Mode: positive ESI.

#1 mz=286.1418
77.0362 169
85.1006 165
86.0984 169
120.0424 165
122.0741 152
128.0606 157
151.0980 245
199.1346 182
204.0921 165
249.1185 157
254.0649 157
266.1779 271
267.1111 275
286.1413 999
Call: Ion formula C15H21NNaO3+; adduct and structure open. Another ion of the same compound would help confirm this. It comes off at 3.0 min.

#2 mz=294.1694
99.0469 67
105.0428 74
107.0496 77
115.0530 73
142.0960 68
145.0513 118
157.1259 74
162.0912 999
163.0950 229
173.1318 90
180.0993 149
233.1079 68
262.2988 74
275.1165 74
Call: Tentative composition C16H24NO4+. It comes off at 3.0 min.
Assigned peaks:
  115.0530: C9H7+ (loss of C7H17NO4)
  145.0513: C9H7NO+•
  162.0912: C10H12NO+ (loss of C6H12O3)
  173.1318: C13H17+ (loss of C3H7NO4)

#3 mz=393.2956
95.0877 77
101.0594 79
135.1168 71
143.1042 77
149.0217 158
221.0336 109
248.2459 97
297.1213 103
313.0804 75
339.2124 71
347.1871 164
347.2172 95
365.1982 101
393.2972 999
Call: Small ions: 135.1168 C10H15+, 101.0594 C5H9O2+. It comes off at 1.2 min.

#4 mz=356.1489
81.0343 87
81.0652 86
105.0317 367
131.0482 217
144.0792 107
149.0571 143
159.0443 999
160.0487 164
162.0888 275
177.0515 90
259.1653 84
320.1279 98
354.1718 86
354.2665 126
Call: Likely formula C20H21NO5 ([M+H]+, ion C20H22NO5+). It comes off at 3.0 min.

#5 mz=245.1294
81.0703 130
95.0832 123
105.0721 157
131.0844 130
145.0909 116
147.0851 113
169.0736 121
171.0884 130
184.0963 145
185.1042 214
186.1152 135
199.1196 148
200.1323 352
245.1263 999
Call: Tentative composition C14H17N2O2+. This scan alone may not settle the call. It comes off at 3.1 min.

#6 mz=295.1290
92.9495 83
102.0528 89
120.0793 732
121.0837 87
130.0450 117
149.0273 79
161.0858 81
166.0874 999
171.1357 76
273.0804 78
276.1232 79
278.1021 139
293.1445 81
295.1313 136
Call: Ion formula C14H19N2O5+; adduct and structure open. It comes off at 2.2 min.

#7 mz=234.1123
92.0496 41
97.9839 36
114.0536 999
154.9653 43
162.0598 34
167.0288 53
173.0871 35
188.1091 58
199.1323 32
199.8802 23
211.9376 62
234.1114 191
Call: Likely formula C13H15NO3 ([M+H]+, ion C13H16NO3+). It comes off at 1.1 min.
Assigned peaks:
  92.0496: C6H6N+ (loss of C7H10O3)
  114.0536: C5H8NO2+ (loss of C8H8O)
  234.1114: precursor

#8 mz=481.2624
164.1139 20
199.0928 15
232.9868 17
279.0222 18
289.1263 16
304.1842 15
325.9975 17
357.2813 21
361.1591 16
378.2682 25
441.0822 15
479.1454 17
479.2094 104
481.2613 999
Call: Ion formula C20H42NaO11+; adduct and structure open. Another ion of the same compound would help confirm this. It comes off at 2.3 min.

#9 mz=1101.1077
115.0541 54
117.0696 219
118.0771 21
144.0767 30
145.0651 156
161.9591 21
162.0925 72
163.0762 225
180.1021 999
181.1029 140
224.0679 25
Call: Small ions: 117.0696 C9H9+, 115.0541 C9H7+. It comes off at 0.9 min.

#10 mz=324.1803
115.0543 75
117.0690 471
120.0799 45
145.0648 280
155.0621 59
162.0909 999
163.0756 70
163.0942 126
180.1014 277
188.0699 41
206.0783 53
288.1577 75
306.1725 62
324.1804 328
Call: Tentative composition C17H26NO5+. It comes off at 2.9 min.
Assigned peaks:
  115.0543: C9H7+
  117.0690: C9H9+
  120.0799: C8H10N+
  145.0648: C10H9O+ (loss of C7H17NO4)
  162.0909: C10H12NO+ (loss of C7H14O4)
  180.1014: C10H14NO2+ (loss of C7H12O3)
  288.1577: C17H22NO3+ (loss of 2 H2O)
  324.1804: precursor

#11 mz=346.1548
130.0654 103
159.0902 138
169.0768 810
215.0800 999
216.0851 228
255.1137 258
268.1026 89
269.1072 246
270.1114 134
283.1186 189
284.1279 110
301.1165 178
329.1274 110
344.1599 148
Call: Tentative composition C21H20N3O2+. It comes off at 2.9 min.

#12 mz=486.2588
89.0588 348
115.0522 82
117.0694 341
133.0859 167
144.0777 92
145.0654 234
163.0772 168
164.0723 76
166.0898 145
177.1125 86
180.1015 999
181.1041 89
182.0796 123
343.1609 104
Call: Small ions: 133.0859 C6H13O3+, 117.0694 C9H9+, 89.0588 C4H9O2+. It comes off at 2.8 min.

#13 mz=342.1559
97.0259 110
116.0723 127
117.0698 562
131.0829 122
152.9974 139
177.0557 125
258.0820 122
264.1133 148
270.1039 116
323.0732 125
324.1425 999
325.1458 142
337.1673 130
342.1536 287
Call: Tentative composition C17H20N5O3+. It comes off at 1.0 min.
Assigned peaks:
  97.0259: C3H3N3O+•
  117.0698: C9H9+
  177.0557: C13H7N+•
  324.1425: C17H18N5O2+ (loss of H2O)
  342.1536: precursor

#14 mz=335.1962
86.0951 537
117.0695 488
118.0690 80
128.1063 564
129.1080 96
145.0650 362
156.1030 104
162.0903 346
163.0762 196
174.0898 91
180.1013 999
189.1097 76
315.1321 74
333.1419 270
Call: Likely formula C18H26N2O4 ([M+H]+, ion C18H27N2O4+). Class: Carboxylic acids and derivatives. It comes off at 2.9 min.
Candidates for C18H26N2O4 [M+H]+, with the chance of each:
  COC(=O)C(Cc1ccccc1)NC(=O)C(CC(C)C)NC(C)=O, p=0.09
  CC(=O)NC(CC(C)C)C(=O)NC(Cc1ccc(C)cc1)C(=O)O, p=0.04
  other, p=0.87
Assigned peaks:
  86.0951: C5H12N+
  117.0695: C9H9+
  128.1063: C7H14NO+
  145.0650: C10H9O+ (loss of C8H18N2O3)
  162.0903: C10H12NO+ (loss of C8H15NO3)
  174.0898: C11H12NO+ (loss of C7H15NO3)
  180.1013: C10H14NO2+ (loss of C8H13NO2)

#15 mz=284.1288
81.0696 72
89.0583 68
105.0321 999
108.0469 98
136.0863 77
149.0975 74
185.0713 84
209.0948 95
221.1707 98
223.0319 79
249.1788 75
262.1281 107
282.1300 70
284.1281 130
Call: Tentative composition C17H18NO3+. It comes off at 3.0 min.
Assigned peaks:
  81.0696: C6H9+
  105.0321: C7H5O+ (loss of C10H13NO2)
  209.0948: C15H13O+ (loss of C2H5NO2)
  284.1281: precursor

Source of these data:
Source: Homo sapiens
Acquired on: maXis
Extract: 90% ethanol
Material: feces (swab extract)
Project: AMG 500 09202016
Keywords: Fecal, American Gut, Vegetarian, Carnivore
